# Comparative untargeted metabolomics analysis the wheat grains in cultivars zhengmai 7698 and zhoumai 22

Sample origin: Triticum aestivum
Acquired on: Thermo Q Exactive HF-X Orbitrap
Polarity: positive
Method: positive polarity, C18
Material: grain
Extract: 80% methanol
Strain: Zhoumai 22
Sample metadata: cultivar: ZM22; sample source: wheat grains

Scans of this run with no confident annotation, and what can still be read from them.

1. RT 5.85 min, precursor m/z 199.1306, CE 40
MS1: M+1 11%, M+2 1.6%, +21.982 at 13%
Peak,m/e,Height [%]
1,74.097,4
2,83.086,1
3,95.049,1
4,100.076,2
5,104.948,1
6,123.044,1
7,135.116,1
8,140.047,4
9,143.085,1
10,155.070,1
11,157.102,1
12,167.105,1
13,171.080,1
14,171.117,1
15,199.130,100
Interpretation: Neutral losses: CH4O to 167.105. Small ions: 74.097 C4H12N+.

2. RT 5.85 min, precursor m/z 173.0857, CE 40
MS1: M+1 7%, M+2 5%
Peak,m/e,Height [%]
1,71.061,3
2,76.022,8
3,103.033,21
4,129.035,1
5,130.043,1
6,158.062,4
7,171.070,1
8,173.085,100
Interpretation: Likely 3-N,3-N,5-N,5-N-tetramethyl-1,2,4-thiadiazole-3,5-diamine, CN(C)c1nsc(N(C)C)n1 (C6H12N4S, [M+H]+).
Peaks: 71.061 C3H7N2+; 76.022 C2H6NS+ (loss of C4H7N3); 103.033 C3H7N2S+ (loss of C3H6N2); 173.085 C6H13N4S+ precursor
Structure candidates for C6H12N4S [M+H]+, most likely first: 0.75 3-N,3-N,5-N,5-N-tetramethyl-1,2,4-thiadiazole-3,5-diamine, CN(C)c1nsc(N(C)C)n1; 0.25 none of these

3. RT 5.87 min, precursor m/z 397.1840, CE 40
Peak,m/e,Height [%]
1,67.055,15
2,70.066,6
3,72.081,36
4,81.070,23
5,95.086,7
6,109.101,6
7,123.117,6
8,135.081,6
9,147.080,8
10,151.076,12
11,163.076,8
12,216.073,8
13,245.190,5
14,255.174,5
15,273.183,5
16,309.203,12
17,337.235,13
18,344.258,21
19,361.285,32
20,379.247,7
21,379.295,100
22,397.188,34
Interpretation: Small ions: 123.117 C9H15+, 109.101 C8H13+, 95.086 C7H11+, 81.070 C6H9+, 72.081 C4H10N+, 70.066 C4H8N+, 67.055 C5H7+. The spectrum may be mixed.

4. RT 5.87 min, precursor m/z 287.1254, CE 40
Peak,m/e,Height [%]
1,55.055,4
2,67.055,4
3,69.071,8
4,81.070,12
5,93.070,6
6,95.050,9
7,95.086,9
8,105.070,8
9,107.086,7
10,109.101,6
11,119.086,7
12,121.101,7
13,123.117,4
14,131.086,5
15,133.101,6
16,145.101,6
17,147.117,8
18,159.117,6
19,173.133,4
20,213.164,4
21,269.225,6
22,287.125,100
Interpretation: Ion C15H20NaO4+, likely [M+Na]+ of C15H20O4; structure open. The spectrum may be mixed.
Peaks: 55.055 C4H7+; 67.055 C5H7+; 69.071 C5H9+; 81.070 C6H9+; 93.070 C7H9+; 95.050 C6H7O+; 95.086 C7H11+; 105.070 C8H9+; 107.086 C8H11+; 109.101 C8H13+; 119.086 C9H11+; 121.101 C9H13+; 123.117 C9H15+; 131.086 C10H11+; 133.101 C10H13+; 145.101 C11H13+; 147.117 C11H15+; 159.117 C12H15+; 173.133 C13H17+; 287.125 C15H20NaO4+ precursor

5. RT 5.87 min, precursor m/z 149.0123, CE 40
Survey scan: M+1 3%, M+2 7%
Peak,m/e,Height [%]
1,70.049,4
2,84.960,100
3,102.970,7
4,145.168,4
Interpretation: Reads as inorganic or metal-containing ion.

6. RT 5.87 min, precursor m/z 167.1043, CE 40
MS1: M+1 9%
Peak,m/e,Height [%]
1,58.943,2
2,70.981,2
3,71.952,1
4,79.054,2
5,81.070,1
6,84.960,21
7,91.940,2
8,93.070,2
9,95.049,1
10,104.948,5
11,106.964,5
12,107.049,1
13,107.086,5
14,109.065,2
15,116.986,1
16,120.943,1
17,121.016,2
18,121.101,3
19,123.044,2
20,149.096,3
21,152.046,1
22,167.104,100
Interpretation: Small ions: 109.065 C7H9O+, 93.070 C7H9+.

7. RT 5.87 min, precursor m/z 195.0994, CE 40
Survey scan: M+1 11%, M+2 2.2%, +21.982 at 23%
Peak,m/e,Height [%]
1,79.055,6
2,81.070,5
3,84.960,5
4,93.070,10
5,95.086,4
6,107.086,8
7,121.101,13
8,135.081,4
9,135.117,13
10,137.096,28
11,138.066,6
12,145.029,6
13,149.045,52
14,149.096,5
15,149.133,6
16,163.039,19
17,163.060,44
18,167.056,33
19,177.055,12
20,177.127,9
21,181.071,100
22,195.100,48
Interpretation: Ion formula probably C9H16NaO3+. Possibly formed in the source. Some main peaks are unassigned, so the spectrum may be mixed.

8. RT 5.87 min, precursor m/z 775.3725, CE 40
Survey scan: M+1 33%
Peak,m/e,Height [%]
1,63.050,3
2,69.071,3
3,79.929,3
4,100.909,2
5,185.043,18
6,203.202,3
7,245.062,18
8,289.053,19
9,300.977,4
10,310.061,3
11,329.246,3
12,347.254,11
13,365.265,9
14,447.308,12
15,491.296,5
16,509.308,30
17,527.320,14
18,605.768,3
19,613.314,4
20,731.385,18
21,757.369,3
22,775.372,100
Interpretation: Neutral losses: CO2 to 731.385. Small ions: 69.071 C5H9+.

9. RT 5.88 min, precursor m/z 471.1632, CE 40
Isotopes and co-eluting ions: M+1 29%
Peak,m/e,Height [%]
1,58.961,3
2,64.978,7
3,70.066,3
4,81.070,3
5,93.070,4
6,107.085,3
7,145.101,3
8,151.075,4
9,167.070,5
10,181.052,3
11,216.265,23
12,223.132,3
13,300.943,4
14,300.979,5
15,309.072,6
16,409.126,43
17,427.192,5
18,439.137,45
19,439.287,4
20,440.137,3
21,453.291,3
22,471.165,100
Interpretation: Ion C23H28NaO9+, likely [M+Na]+ of C23H28O9; structure open.
Peaks: 81.070 C6H9+; 93.070 C7H9+; 107.085 C8H11+; 145.101 C11H13+; 151.075 C9H11O2+; 167.070 C9H11O3+; 223.132 C11H20NaO3+; 409.126 C21H22NaO7+ (loss of C2H6O2); 439.137 C22H24NaO8+ (loss of CH4O); 471.165 C23H28NaO9+ precursor

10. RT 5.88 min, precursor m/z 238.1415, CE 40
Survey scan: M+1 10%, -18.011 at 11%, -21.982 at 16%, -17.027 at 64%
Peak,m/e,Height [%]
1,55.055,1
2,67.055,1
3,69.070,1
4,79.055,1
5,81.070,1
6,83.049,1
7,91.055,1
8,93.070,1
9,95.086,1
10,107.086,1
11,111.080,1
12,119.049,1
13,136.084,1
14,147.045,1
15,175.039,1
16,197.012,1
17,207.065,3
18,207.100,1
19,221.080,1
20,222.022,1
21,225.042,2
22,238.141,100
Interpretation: Neutral losses: CH5N to 207.100. Small ions: 95.086 C7H11+, 83.049 C5H7O+, 81.070 C6H9+, 69.070 C5H9+, 67.055 C5H7+, 55.055 C4H7+.

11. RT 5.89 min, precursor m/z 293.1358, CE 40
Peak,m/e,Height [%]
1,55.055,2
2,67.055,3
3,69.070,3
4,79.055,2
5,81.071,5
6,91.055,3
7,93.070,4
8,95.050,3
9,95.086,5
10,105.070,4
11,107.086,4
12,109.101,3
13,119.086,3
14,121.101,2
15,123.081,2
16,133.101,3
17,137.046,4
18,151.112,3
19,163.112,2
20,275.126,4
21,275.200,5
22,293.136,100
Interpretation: Neutral losses: H2O to 275.126. Small ions: 151.112 C10H15O+, 133.101 C10H13+, 123.081 C8H11O+, 121.101 C9H13+, 119.086 C9H11+, 109.101 C8H13+, 107.086 C8H11+, 105.070 C8H9+, 95.086 C7H11+, 95.050 C6H7O+, 93.070 C7H9+, 91.055 C7H7+, 81.071 C6H9+, 79.055 C6H7+, 69.070 C5H9+, 67.055 C5H7+, 55.055 C4H7+. The spectrum may be mixed.

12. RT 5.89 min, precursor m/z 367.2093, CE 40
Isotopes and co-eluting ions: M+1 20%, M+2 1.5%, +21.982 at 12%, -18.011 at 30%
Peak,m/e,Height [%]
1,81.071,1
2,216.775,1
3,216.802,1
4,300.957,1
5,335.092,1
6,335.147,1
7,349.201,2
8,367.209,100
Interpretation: Ion formula probably C18H32NaO6+.

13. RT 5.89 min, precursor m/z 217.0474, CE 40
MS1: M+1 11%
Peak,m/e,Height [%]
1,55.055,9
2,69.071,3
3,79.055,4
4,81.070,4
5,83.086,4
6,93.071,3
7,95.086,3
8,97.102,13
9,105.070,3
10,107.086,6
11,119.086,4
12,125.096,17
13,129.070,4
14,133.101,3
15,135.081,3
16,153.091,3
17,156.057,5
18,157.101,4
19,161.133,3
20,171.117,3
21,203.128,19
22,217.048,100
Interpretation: Ion C10H10NaO4+, likely [M+Na]+ of C10H10O4; structure open.

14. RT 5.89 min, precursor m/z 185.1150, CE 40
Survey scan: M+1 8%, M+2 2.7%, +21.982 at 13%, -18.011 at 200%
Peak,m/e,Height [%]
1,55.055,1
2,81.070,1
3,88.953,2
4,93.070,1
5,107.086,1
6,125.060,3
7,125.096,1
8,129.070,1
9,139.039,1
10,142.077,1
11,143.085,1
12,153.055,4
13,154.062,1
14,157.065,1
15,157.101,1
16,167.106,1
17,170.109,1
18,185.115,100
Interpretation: Small ions: 125.060 C7H9O2+.

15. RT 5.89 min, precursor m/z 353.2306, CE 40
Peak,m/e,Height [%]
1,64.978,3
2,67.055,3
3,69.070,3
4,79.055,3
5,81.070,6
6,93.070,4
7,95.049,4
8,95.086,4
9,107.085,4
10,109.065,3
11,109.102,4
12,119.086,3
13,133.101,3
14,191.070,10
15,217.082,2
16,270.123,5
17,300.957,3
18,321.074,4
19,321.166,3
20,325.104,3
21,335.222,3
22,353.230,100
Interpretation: Small ions: 133.101 C10H13+, 119.086 C9H11+, 109.102 C8H13+, 109.065 C7H9O+, 107.085 C8H11+, 95.086 C7H11+, 95.049 C6H7O+, 93.070 C7H9+, 81.070 C6H9+, 79.055 C6H7+, 69.070 C5H9+, 67.055 C5H7+. The spectrum may be mixed.

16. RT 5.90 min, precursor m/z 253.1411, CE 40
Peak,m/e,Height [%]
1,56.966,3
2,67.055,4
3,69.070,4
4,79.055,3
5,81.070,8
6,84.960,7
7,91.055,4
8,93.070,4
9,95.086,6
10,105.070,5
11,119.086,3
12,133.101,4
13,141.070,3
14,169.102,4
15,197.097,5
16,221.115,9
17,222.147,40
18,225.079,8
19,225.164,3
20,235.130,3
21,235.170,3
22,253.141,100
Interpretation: Ion C12H22NaO4+, likely [M+Na]+ of C12H22O4; structure open. The spectrum may be mixed.

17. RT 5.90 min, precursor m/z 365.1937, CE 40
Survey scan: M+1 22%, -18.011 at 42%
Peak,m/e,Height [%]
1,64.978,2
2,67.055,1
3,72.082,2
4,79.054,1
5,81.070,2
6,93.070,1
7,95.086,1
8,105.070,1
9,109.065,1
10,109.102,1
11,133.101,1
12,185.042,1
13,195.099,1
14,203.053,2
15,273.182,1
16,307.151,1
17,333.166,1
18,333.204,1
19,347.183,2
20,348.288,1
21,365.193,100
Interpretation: Ion C18H30NaO6+, likely [M+Na]+ of C18H30O6; structure open.
Peaks: 67.055 C5H7+; 79.054 C6H7+; 81.070 C6H9+; 93.070 C7H9+; 95.086 C7H11+; 105.070 C8H9+; 109.065 C7H9O+; 109.102 C8H13+; 133.101 C10H13+; 185.042 C6H10NaO5+; 195.099 C9H16NaO3+; 203.053 C6H12NaO6+; 273.182 C16H26NaO2+ (loss of C2H4O4); 307.151 C15H24NaO5+ (loss of C3H6O); 347.183 C18H28NaO5+ (loss of H2O); 365.193 C18H30NaO6+ precursor

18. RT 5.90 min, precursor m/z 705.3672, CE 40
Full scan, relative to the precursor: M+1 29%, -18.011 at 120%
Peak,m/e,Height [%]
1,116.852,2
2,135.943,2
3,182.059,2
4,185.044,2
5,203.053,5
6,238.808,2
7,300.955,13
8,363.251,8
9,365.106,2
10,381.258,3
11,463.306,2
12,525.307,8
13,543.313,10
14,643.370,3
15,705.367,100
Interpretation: Ion formula probably C32H58NaO15+.
Peaks: 185.044 C8H9O5+; 203.053 C6H12NaO6+; 363.251 C20H36NaO4+; 365.106 C12H22NaO11+; 463.306 C25H44NaO6+; 525.307 C26H46NaO9+; 543.313 C26H48NaO10+; 643.370 C31H56NaO12+ (loss of CH2O3); 705.367 C32H58NaO15+ precursor

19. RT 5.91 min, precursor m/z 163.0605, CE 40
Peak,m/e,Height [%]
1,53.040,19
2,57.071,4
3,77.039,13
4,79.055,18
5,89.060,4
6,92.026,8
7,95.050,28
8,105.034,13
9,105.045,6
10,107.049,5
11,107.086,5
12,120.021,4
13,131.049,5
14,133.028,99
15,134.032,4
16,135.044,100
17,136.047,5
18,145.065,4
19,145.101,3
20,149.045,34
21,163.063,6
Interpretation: Ion formula C6H11O5+; adduct and structure open. Possibly formed in the source. The spectrum may be mixed.

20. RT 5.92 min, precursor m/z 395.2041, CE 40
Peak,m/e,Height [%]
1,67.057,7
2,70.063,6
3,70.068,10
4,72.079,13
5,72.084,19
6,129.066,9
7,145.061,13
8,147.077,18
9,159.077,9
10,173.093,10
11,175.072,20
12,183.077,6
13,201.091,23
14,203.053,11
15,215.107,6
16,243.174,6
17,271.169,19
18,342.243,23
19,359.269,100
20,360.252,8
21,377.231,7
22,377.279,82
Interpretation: Small ions: 159.077 C6H11N2O3+, 147.077 C5H11N2O3+, 145.061 C5H9N2O3+, 129.066 C5H9N2O2+. The spectrum may be mixed.

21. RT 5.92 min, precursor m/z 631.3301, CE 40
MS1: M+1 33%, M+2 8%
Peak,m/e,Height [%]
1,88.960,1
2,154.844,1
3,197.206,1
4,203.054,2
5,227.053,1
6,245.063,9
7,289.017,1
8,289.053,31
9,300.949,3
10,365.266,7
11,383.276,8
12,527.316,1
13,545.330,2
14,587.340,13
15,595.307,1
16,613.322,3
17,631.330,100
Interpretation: Ion C29H52NaO13+, likely [M+Na]+ of C29H52O13; structure open.
Peaks: 203.054 C6H12NaO6+; 245.063 C8H14NaO7+; 289.017 C8H10NaO10+; 289.053 C9H14NaO9+; 365.266 C20H38NaO4+; 383.276 C20H40NaO5+; 545.330 C26H50NaO10+ (loss of C3H2O3); 587.340 C28H52NaO11+ (loss of CO2); 613.322 C29H50NaO12+ (loss of H2O); 631.330 C29H52NaO13+ precursor

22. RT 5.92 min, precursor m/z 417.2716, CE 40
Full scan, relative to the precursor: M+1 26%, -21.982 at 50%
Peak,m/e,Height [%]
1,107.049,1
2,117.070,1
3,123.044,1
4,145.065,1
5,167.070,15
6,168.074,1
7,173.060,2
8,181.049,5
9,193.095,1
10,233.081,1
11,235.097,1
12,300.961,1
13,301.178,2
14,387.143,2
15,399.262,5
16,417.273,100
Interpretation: Ion C22H38N2NaO4+, likely [M+Na]+ of C22H38N2O4; structure open. This ion alone may not settle the call.
Peaks: 107.049 C7H7O+; 117.070 C9H9+; 123.044 C7H7O2+; 145.065 C10H9O+; 167.070 C9H11O3+; 173.060 C11H9O2+; 181.049 C9H9O4+; 193.095 C8H14N2NaO2+; 301.178 C17H26NaO3+; 399.262 C22H36N2NaO3+ (loss of H2O); 417.273 C22H38N2NaO4+ precursor
